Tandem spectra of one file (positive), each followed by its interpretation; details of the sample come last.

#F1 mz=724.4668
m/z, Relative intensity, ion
89.0595, 1.00, C4H9O2+
133.0855, 0.50, 
87.0439, 0.17, C4H7O2+
177.1117, 0.10, 
724.4676, 0.10, C32H70NO16+ precursor
59.0495, 0.05, C3H7O+
131.0699, 0.04, 
147.1010, 0.03, 
103.0751, 0.02, 
175.0959, 0.02, 
707.4403, 0.02, 
101.0596, 0.02, 
73.0285, 0.02, 
129.0906, 0.02, 
73.0649, 0.02, 
85.0647, 0.01, 
117.0907, 0.01, 
107.0702, 0.01, 
Best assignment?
Ion formula probably C32H70NO16+. Estimated probability 0.59. tR 258 s.
Chance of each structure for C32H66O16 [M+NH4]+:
OCCOCCOCCOCCOCCOCCOCCOCCCCOCCOCCOCCOCCOCCOCCOCCO (in silico), p=0.11
CCOCCOCCOCCOCCOCCOCCOCCOCCOCCOCCOCCOCCOCCOCCOCCO, p=0.04
none of these, p=0.85

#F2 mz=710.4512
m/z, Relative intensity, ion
89.0596, 1.00, C4H9O2+
133.0856, 0.59, 
87.0440, 0.18, C4H7O2+
710.4525, 0.15, C31H68NO16+ precursor
177.1117, 0.13, 
131.0700, 0.05, C6H11O3+
693.4247, 0.04, 
447.3452, 0.02, 
73.0649, 0.02, 
107.0699, 0.02, 
175.0957, 0.02, 
117.0905, 0.02, 
327.1988, 0.01, 
Annotation?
C31H68NO16+; most likely C31H64O16 as [M+NH4]+. No structure assigned. Class: Organooxygen compounds. Estimated probability 0.86. tR 242 s.
Chance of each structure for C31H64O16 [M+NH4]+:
COCCOCCOCCOCCOCCOCCOCCOCCOCCOCCOCCOCCOCCOCCOCCO, p=0.15
OCCOCCOCCOCCOCCOCCOCCCOCCOCCOCCOCCOCCOCCOCCOCCO (in silico), p=0.03
CC(COCCOCCOCCOCCOCCOCCOCCO)OCCOCCOCCOCCOCCOCCOCCO (in silico), p=0.03
OCCOCCOCCOCCOCCOCCOCCOCCCOCCOCCOCCOCCOCCOCCOCCO (in silico), p=0.03
none of these, p=0.76

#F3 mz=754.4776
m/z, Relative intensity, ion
89.0596, 1.00, C4H9O2+
133.0856, 0.52, 
87.0440, 0.21, C4H7O2+
177.1117, 0.09, 
754.4783, 0.07, C33H72NO17+ precursor
131.0699, 0.05, C6H11O3+
59.0494, 0.03, 
73.0649, 0.03, 
117.0910, 0.02, 
175.0963, 0.02, 
107.0701, 0.02, 
737.4541, 0.02, 
73.0286, 0.02, 
447.3458, 0.02, 
221.1384, 0.01, 
129.0904, 0.01, 
113.0595, 0.01, 
130.0859, 0.01, 
Best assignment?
Tentatively OCCCOCCOCCOCCOCCOCCOCCOCCOCCOCCOCCOCCOCCOCCOCCOCCO or a related isomer (C33H68O17, [M+NH4]+). Estimated probability 0.51. tR 247 s.
Chance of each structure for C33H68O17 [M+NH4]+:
COCCOCCOCCOCCOCCOCCOCCOCCOCCOCCOCCOCCOCCOCCOCCOCCO, p=0.30
OCCCOCCOCCOCCOCCOCCOCCOCCOCCOCCOCCOCCOCCOCCOCCOCCO, p=0.04
none of these, p=0.66

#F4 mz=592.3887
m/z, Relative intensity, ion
89.0596, 1.00, C4H9O2+
133.0856, 0.54, 
592.3892, 0.30, C26H58NO13+ precursor
87.0440, 0.14, C4H7O2+
177.1117, 0.10, 
575.3625, 0.09, C26H55O13+ (NH3 lost)
59.0495, 0.08, C3H7O+
147.1011, 0.04, C7H15O3+
103.0751, 0.04, 
131.0699, 0.04, 
101.0595, 0.02, 
175.0961, 0.02, 
191.1272, 0.02, 
73.0649, 0.01, 
221.1380, 0.01, 
129.0906, 0.01, 
85.0646, 0.01, 
73.0286, 0.01, 
What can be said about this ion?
C26H58NO13+; most likely C26H54O13 as [M+NH4]+. No structure assigned. Class: Organooxygen compounds. Estimated probability 0.80. tR 235 s.
Chance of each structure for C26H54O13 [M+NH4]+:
CCOCCOCCOCCOCCOCCOCCOCCOCCOCCOCCOCCOCCO, p=0.16
OCCOCCOCCOCCOCCOCCCCOCCOCCOCCOCCOCCOCCO, p=0.09
none of these, p=0.75

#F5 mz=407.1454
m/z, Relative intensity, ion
215.0671, 1.00, C11H12NaO3+ (C11H12O3 lost)
199.7821, 0.05, 
255.2822, 0.05, 
203.1076, 0.04, 
250.2531, 0.04, 
254.8642, 0.04, 
144.0650, 0.04, 
88.9999, 0.04, 
72.9276, 0.04, 
74.0150, 0.03, 
Best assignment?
Ion formula probably C22H24NaO6+. Estimated probability 0.85. tR 236 s.

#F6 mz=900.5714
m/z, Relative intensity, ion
89.0595, 1.00, C4H9O2+
133.0855, 0.49, 
87.0439, 0.26, C4H7O2+
177.1114, 0.08, 
131.0701, 0.04, C6H11O3+
59.0495, 0.03, 
73.0648, 0.03, 
73.0286, 0.03, 
175.0960, 0.02, 
447.3445, 0.02, 
117.0905, 0.02, 
107.0700, 0.02, 
101.0591, 0.01, 
What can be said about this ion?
Ion formula probably C40H86NO20+. Estimated probability 0.51. tR 281 s.

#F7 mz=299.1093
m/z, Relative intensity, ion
299.1092, 1.00, C12H20NaO7+ precursor
213.0734, 0.20, C8H14NaO5+ (C4H6O2 lost)
195.0628, 0.10, C8H12NaO4+ (C4H8O3 lost)
161.1323, 0.08, 
93.0698, 0.07, C7H9+
119.0854, 0.07, C9H11+ (C3H9NaO7 lost)
81.0699, 0.06, C6H9+
83.0856, 0.04, C6H11+
95.0852, 0.03, C7H11+
105.0698, 0.03, C8H9+ (C4H11NaO7 lost)
147.1164, 0.03, C11H15+ (CH5NaO7 lost)
133.1012, 0.03, 
173.1317, 0.03, 
55.0184, 0.03, C3H3O+
171.1161, 0.03, 
183.1171, 0.03, 
191.0703, 0.03, C11H11O3+ (CH9NaO4 lost)
111.0801, 0.03, C7H11O+ (C5H9NaO6 lost)
Which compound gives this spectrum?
Tentatively 3R-[3R-(3R-Hydroxybutyryloxy)-butyryloxy)buteric acid, CC(O)CC(=O)OC(C)CC(=O)OC(C)CC(=O)O (C12H20O7, [M+Na]+). A better scan would help confirm this. Estimated probability 0.64. tR 214 s.
Chance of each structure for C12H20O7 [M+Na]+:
3R-[3R-(3R-Hydroxybutyryloxy)-butyryloxy)buteric acid, CC(O)CC(=O)OC(C)CC(=O)OC(C)CC(=O)O, p=0.64
none of these, p=0.36

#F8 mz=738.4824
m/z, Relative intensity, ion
89.0596, 1.00, C4H9O2+
133.0856, 0.53, 
87.0439, 0.17, C4H7O2+
177.1117, 0.10, 
738.4827, 0.09, C33H72NO16+ precursor
59.0495, 0.08, C3H7O+
147.1011, 0.05, C7H15O3+
103.0751, 0.04, C5H11O2+
131.0700, 0.04, 
101.0595, 0.04, 
73.0650, 0.02, 
175.0962, 0.02, 
73.0285, 0.02, 
721.4551, 0.02, 
129.0904, 0.02, 
85.0649, 0.02, 
117.0907, 0.02, 
191.1273, 0.01, 
Identity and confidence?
C33H72NO16+; most likely C33H68O16 as [M+NH4]+. No structure assigned. Class: Organooxygen compounds. Estimated probability 0.81. tR 275 s.
Chance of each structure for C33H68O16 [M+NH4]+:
CCCOCCOCCOCCOCCOCCOCCOCCOCCOCCOCCOCCOCCOCCOCCOCCO, p=0.20
none of these, p=0.80

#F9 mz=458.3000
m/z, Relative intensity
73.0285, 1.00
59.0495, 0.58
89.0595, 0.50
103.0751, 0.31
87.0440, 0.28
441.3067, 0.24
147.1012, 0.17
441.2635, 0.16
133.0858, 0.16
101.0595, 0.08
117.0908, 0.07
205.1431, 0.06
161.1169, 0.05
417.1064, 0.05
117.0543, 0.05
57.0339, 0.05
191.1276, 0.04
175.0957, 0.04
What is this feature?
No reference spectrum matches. No confident formula. By mass alone: 161.1169 C8H17O3+, 147.1012 C7H15O3+, 117.0908 C6H13O2+, 103.0751 C5H11O2+, 101.0595 C5H9O2+, 89.0595 C4H9O2+, 87.0440 C4H7O2+, 73.0285 C3H5O2+, 59.0495 C3H7O+. tR 264 s.

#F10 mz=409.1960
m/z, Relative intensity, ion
216.1227, 1.00, C10H18NO4+ (C10H11NO3 lost)
409.1936, 0.46, C20H29N2O7+ precursor
84.0807, 0.45, C5H10N+
72.0809, 0.07, C4H10N+
277.1536, 0.04, C15H21N2O3+ (C5H8O4 lost)
87.0439, 0.04, 
130.0859, 0.03, 
178.0856, 0.01, 
Best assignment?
Ion formula probably C20H29N2O7+. Estimated probability 0.61. tR 222 s.

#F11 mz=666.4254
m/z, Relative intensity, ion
89.0595, 1.00, C4H9O2+
133.0855, 0.50, 
666.4255, 0.19, C29H64NO15+ precursor
87.0439, 0.18, C4H7O2+
177.1117, 0.10, 
131.0699, 0.05, C6H11O3+
649.3993, 0.05, C29H61O15+ (NH3 lost)
59.0494, 0.04, 
73.0649, 0.02, 
175.0962, 0.02, 
107.0699, 0.02, 
117.0906, 0.02, 
147.1010, 0.01, 
221.1381, 0.01, 
103.0751, 0.01, 
73.0285, 0.01, 
129.0907, 0.01, 
447.3462, 0.01, 
What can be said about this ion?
C29H64NO15+; most likely C29H60O15 as [M+NH4]+. No structure assigned. Estimated probability 0.83. tR 233 s.
Chance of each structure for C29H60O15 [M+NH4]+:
COCCOCCOCCOCCOCCOCCOCCOCCOCCOCCOCCOCCOCCOCCO, p=0.16
OCCOCCOCCOCCOCCOCCOCCCOCCOCCOCCOCCOCCOCCOCCO (in silico), p=0.06
none of these, p=0.78

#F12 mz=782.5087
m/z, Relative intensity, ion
89.0595, 1.00, C4H9O2+
133.0856, 0.51, 
87.0439, 0.19, C4H7O2+
177.1117, 0.09, 
59.0495, 0.08, C3H7O+
782.5090, 0.05, C35H76NO17+ precursor
131.0701, 0.04, C6H11O3+
103.0751, 0.04, 
147.1011, 0.04, 
129.0907, 0.03, 
101.0596, 0.02, 
175.0963, 0.02, 
73.0285, 0.02, 
73.0649, 0.02, 
191.1270, 0.02, 
117.0909, 0.01, 
85.0648, 0.01, 
Best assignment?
Ion formula probably C35H76NO17+. Estimated probability 0.63. tR 280 s.

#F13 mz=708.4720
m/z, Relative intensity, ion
89.0596, 1.00, C4H9O2+
133.0856, 0.55, 
87.0439, 0.18, C4H7O2+
708.4717, 0.14, C32H70NO15+ precursor
177.1117, 0.12, 
59.0495, 0.09, C3H7O+
103.0751, 0.06, C5H11O2+
147.1013, 0.04, 
131.0700, 0.03, 
101.0594, 0.03, 
691.4451, 0.03, 
175.0960, 0.03, 
117.0908, 0.02, 
129.0905, 0.02, 
107.0701, 0.02, 
73.0284, 0.02, 
191.1273, 0.02, 
73.0649, 0.02, 
Annotation?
C32H70NO15+; most likely C32H66O15 as [M+NH4]+. No structure assigned. Class: Organooxygen compounds. Estimated probability 0.85. tR 294 s.

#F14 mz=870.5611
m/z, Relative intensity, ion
89.0596, 1.00, C4H9O2+
133.0856, 0.50, 
87.0440, 0.22, C4H7O2+
177.1118, 0.09, 
59.0495, 0.07, C3H7O+
131.0700, 0.05, C6H11O3+
73.0285, 0.04, 
147.1015, 0.03, 
103.0750, 0.03, 
101.0595, 0.02, 
73.0649, 0.02, 
175.0961, 0.02, 
129.0907, 0.02, 
870.5629, 0.02, C39H84NO19+ precursor
117.0905, 0.02, 
85.0648, 0.02, 
107.0699, 0.02, 
191.1275, 0.02, 
Best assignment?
Ion formula probably C39H84NO19+. Estimated probability 0.51. tR 289 s.
Chance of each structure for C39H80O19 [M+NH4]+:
CCCOCCOCCOCCOCCOCCOCCOCCOCCOCCOCCOCCOCCOCCOCCOCCOCCOCCOCCO, p=0.09
COCCOCCOCCOCCOCC(CCOCCOCCOCCOCCO)(CCOCCOCCOCCOCCO)COCCOCCOCCOC, p=0.04
none of these, p=0.87

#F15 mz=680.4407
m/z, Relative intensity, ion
89.0596, 1.00, C4H9O2+
133.0856, 0.50, 
87.0440, 0.18, C4H7O2+
680.4413, 0.18, C30H66NO15+ precursor
177.1118, 0.10, 
59.0495, 0.06, C3H7O+
131.0700, 0.05, C6H11O3+
663.4156, 0.04, 
147.1011, 0.03, 
175.0961, 0.03, 
103.0751, 0.02, 
73.0649, 0.02, 
129.0905, 0.02, 
101.0596, 0.02, 
73.0286, 0.02, 
85.0647, 0.01, 
117.0907, 0.01, 
221.1379, 0.01, 
Best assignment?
C30H66NO15+; most likely C30H62O15 as [M+NH4]+. No structure assigned. Estimated probability 0.87. tR 250 s.
Chance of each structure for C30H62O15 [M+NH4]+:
CCOCCOCCOCCOCCOCCOCCOCCOCCOCCOCCOCCOCCOCCOCCO, p=0.43
OCCOCCOCCOCCOCCOCCOCCCCOCCOCCOCCOCCOCCOCCOCCO, p=0.17
none of these, p=0.40

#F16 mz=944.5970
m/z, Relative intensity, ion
89.0596, 1.00, C4H9O2+
133.0856, 0.48, 
87.0439, 0.21, C4H7O2+
177.1120, 0.08, 
131.0699, 0.04, 
59.0494, 0.03, 
73.0284, 0.03, 
73.0649, 0.03, 
129.0906, 0.02, 
117.0905, 0.02, 
447.3441, 0.02, 
107.0701, 0.02, 
103.0749, 0.02, 
85.0646, 0.01, 
175.0960, 0.01, 
Annotation?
Ion formula probably C42H90NO21+. Estimated probability 0.61. tR 285 s.

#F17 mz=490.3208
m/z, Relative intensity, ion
89.0595, 1.00, C4H9O2+
133.0855, 0.50, 
490.3210, 0.43, C21H48NO11+ precursor
473.2944, 0.28, C21H45O11+ (NH3 lost)
87.0439, 0.15, C4H7O2+
177.1117, 0.12, 
59.0495, 0.06, C3H7O+
131.0699, 0.04, C6H11O3+
175.0961, 0.03, 
147.1010, 0.02, 
103.0750, 0.02, 
455.2835, 0.02, 
221.1378, 0.02, 
415.2519, 0.02, 
73.0650, 0.01, 
107.0700, 0.01, 
117.0906, 0.01, 
327.2013, 0.01, 
Which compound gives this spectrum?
Likely COCCOCCOCCOCCOCCOCCOCCOCCOCCOCCO (C21H44O11, [M+NH4]+). Class: Organooxygen compounds. Estimated probability 0.72. tR 195 s.
Chance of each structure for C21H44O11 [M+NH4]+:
COCCOCCOCCOCCOCCOCCOCCOCCOCCOCCO, p=0.72
none of these, p=0.28

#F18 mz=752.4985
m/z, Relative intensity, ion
89.0595, 1.00, C4H9O2+
133.0856, 0.53, 
87.0439, 0.16, C4H7O2+
59.0495, 0.12, C3H7O+
177.1116, 0.09, 
752.4985, 0.08, C34H74NO16+ precursor
103.0752, 0.06, C5H11O2+
147.1011, 0.06, C7H15O3+
101.0594, 0.05, C5H9O2+
73.0285, 0.04, 
131.0699, 0.03, 
191.1274, 0.03, 
129.0904, 0.03, 
85.0647, 0.02, 
73.0649, 0.02, 
175.0963, 0.02, 
87.0804, 0.01, 
117.0906, 0.01, 
What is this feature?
C34H74NO16+; most likely C34H70O16 as [M+NH4]+. No structure assigned. Class: Organooxygen compounds. Estimated probability 0.83. tR 293 s.

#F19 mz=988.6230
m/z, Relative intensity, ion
89.0596, 1.00, C4H9O2+
133.0856, 0.50, 
87.0440, 0.29, C4H7O2+
177.1118, 0.08, 
131.0699, 0.04, C6H11O3+
59.0496, 0.04, C3H7O+
117.0908, 0.03, 
73.0286, 0.03, 
73.0648, 0.03, 
175.0962, 0.02, 
101.0596, 0.02, 
107.0701, 0.02, 
129.0907, 0.02, 
447.3473, 0.01, 
147.1013, 0.01, 
Annotation?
Ion formula probably C44H94NO22+. Estimated probability 0.52. tR 288 s.
Chance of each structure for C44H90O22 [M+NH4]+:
OCCOCCOCCOCCOCCOCCOCCOCCOCCOCCOCCCCOCCOCCOCCOCCOCCOCCOCCOCCOCCOCCO, p=0.08
CCOCCOCCOCCOCCOCCOCCOCCOCCOCCOCCOCCOCCOCCOCCOCCOCCOCCOCCOCCOCCOCCO (in silico), p=0.08
none of these, p=0.84

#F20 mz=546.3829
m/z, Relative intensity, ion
89.0596, 1.00, C4H9O2+
133.0856, 0.60, 
546.3843, 0.41, C25H56NO11+ precursor
59.0495, 0.30, C3H7O+
529.3574, 0.21, C25H53O11+ (NH3 lost)
103.0751, 0.20, C5H11O2+
147.1013, 0.17, C7H15O3+
87.0440, 0.09, C4H7O2+
177.1118, 0.08, 
101.0595, 0.08, C5H9O2+
191.1273, 0.08, C9H19O4+
161.1169, 0.04, 
205.1430, 0.03, 
131.0702, 0.03, 
73.0285, 0.02, 
107.0702, 0.02, 
235.1535, 0.02, 
57.0339, 0.02, 
Identity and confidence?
Ion formula probably C25H56NO11+. Class: Organooxygen compounds. Estimated probability 0.61. tR 289 s.
Chance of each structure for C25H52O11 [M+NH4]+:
CCCCOCCOCCOCCOCCOCCOCCOCCOCCOCCOCCOC, p=0.24
none of these, p=0.76

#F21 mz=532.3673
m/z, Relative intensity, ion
89.0595, 1.00, C4H9O2+
532.3685, 0.49, C24H54NO11+ precursor
59.0494, 0.48, C3H7O+
133.0855, 0.46, 
103.0751, 0.29, C5H11O2+
515.3416, 0.24, C24H51O11+ (NH3 lost)
147.1011, 0.24, C7H15O3+
87.0439, 0.13, C4H7O2+
101.0595, 0.11, C5H9O2+
177.1115, 0.08, 
73.0285, 0.07, C3H5O2+
191.1271, 0.07, C9H19O4+
161.1168, 0.03, 
205.1429, 0.03, 
131.0698, 0.03, 
145.0854, 0.02, 
457.2993, 0.02, 
87.0803, 0.02, 
What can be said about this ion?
C24H54NO11+; most likely C24H50O11 as [M+NH4]+. No structure assigned. Class: Organooxygen compounds. Estimated probability 0.88. tR 258 s.
Chance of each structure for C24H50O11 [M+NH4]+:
COCCOCCOCCOCCOCCOCCOCCOCCOCCOCCOC(C)C, p=0.17
none of these, p=0.83

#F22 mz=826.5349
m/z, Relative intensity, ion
89.0595, 1.00, C4H9O2+
133.0855, 0.52, 
87.0439, 0.20, C4H7O2+
177.1117, 0.10, 
59.0494, 0.06, C3H7O+
131.0699, 0.05, C6H11O3+
826.5336, 0.04, C37H80NO18+ precursor
103.0751, 0.04, 
147.1010, 0.03, 
73.0285, 0.03, 
101.0595, 0.03, 
73.0648, 0.03, 
129.0905, 0.02, 
175.0957, 0.02, 
117.0903, 0.02, 
191.1277, 0.02, 
85.0645, 0.01, 
173.1167, 0.01, 
Which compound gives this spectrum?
C37H80NO18+; most likely C37H76O18 as [M+NH4]+. No structure assigned. Class: Organooxygen compounds. Estimated probability 0.76. tR 286 s.
Chance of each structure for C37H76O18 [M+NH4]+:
CCCOCCOCCOCCOCCOCCOCCOCCOCCOCCOCCOCCOCCOCCOCCOCCOCCOCCO, p=0.30
none of these, p=0.70

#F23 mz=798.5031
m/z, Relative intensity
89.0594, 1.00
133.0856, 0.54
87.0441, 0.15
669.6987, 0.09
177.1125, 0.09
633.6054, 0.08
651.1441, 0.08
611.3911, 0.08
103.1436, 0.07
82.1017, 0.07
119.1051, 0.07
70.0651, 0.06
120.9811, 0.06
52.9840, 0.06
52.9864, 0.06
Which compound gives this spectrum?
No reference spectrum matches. No confident formula. By mass alone: 89.0594 C4H9O2+, 87.0441 C4H7O2+, 70.0651 C4H8N+. tR 256 s.

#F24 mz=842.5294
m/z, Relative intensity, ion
89.0596, 1.00, C4H9O2+
133.0855, 0.48, 
87.0440, 0.25, C4H7O2+
177.1118, 0.13, 
73.0646, 0.03, 
129.0910, 0.03, 
131.0697, 0.02, 
308.0012, 0.02, 
156.8183, 0.02, 
54.0666, 0.02, 
66.9875, 0.02, 
83.9174, 0.02, 
Identity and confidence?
Ion formula probably C37H80NO19+. Estimated probability 0.54. tR 261 s.

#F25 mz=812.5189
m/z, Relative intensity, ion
89.0596, 1.00, C4H9O2+
133.0856, 0.52, 
87.0439, 0.21, C4H7O2+
177.1117, 0.10, 
59.0494, 0.05, C3H7O+
131.0699, 0.04, C6H11O3+
812.5207, 0.04, C36H78NO18+ precursor
73.0650, 0.03, 
73.0284, 0.02, 
101.0594, 0.02, 
175.0960, 0.02, 
103.0751, 0.02, 
147.1014, 0.02, 
117.0908, 0.02, 
129.0908, 0.02, 
85.0648, 0.01, 
107.0705, 0.01, 
447.3453, 0.01, 
What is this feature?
C36H78NO18+; most likely C36H74O18 as [M+NH4]+. No structure assigned. Estimated probability 0.89. tR 269 s.
Chance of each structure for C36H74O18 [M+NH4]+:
CCC(COCCOCCOCCOCCOCCO)(COCCOCCOCCOCCOCCO)COCCOCCOCCOCCOCCO, p=0.30
CCC(COCCOCCOCCOCCO)(COCCOCCOCCOCCO)COCCOCCOCCOCCOCCOCCOCCO (in silico), p=0.05
CCC(CO)(COCCOCCOCCOCCOCCOCCOCCO)COCCOCCOCCOCCOCCOCCOCCOCCO (in silico), p=0.04
none of these, p=0.61

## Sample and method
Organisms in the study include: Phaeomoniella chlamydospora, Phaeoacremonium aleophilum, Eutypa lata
MS platform: Q Exactive
Material: fungal culture extract
Title: Fungal Siderophores
Accession: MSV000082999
